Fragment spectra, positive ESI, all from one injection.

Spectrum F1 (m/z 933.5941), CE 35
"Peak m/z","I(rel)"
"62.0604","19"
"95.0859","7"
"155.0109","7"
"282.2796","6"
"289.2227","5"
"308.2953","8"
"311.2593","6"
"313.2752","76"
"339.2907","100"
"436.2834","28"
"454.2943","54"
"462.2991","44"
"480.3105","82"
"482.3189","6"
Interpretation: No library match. No confident formula. Retention 84 s.

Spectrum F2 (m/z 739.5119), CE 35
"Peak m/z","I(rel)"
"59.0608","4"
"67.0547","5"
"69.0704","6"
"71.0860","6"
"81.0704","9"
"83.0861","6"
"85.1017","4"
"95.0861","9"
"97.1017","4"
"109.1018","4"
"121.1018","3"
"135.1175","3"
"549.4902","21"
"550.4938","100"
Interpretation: Tentative composition C38H76O11P+. Another ion of the same compound would help confirm this. Retention 62 s.

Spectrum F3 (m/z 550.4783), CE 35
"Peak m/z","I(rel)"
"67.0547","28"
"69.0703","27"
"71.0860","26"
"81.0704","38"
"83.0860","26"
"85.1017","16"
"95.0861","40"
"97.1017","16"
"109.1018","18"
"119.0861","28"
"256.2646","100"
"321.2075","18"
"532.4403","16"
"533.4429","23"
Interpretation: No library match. No confident formula. Retention 62 s.

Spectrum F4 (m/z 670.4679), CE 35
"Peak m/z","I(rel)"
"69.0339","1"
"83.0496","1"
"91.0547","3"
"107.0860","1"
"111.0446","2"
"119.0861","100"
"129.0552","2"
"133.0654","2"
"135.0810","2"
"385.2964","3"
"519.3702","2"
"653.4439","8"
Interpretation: Tentative composition C40H64NO7+. The spectrum may be mixed. Retention 59 s.
Peak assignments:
  119.0861 = C9H11+
  653.4439 = C40H61O7+ loss of NH3

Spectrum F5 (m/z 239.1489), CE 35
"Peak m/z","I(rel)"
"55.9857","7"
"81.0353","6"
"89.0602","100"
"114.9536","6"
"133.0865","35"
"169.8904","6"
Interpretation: Likely pentaethylene glycol, OCCOCCOCCOCCOCCO (C10H22O6, [M+H]+). Retention 87 s.
Chance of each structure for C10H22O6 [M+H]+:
  pentaethylene glycol, OCCOCCOCCOCCOCCO, p=76%
  not listed, p=24%
Peak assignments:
  89.0602 = C4H9O2+
  133.0865 = C6H13O3+

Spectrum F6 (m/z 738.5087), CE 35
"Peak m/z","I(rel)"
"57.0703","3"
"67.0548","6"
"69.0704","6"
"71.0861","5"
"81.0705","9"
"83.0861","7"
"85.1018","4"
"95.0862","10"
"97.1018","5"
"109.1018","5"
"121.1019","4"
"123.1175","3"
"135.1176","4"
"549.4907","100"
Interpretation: Ion C39H74NNaO8P+, likely [M+Na]+ of C39H74NO8P; structure open. Retention 61 s.
Peak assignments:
  67.0548 = C5H7+
  69.0704 = C5H9+
  71.0861 = C5H11+
  81.0705 = C6H9+
  83.0861 = C6H11+
  95.0862 = C7H11+
  97.1018 = C7H13+
  109.1018 = C8H13+
  121.1019 = C9H13+
  549.4907 = C35H65O4+

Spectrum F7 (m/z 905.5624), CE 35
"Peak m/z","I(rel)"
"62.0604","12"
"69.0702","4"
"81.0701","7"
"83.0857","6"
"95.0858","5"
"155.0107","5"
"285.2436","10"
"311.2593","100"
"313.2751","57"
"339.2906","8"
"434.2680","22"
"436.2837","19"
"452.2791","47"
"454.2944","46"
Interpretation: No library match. No confident formula. Retention 83 s.

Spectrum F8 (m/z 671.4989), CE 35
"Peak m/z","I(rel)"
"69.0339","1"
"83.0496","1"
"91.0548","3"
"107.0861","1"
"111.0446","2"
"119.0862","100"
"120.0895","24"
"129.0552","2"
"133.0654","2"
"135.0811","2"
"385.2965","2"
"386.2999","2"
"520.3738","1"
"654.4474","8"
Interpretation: Tentative composition C40H67N2O6+. Retention 63 s.
Peak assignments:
  119.0862 = C9H11+

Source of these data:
Source: Vibrio cholerae
Acquired on: Thermo Fusion Orbitrap
Method: hilic pos
Strain: N16961 background
Material: bacterial cells
Sample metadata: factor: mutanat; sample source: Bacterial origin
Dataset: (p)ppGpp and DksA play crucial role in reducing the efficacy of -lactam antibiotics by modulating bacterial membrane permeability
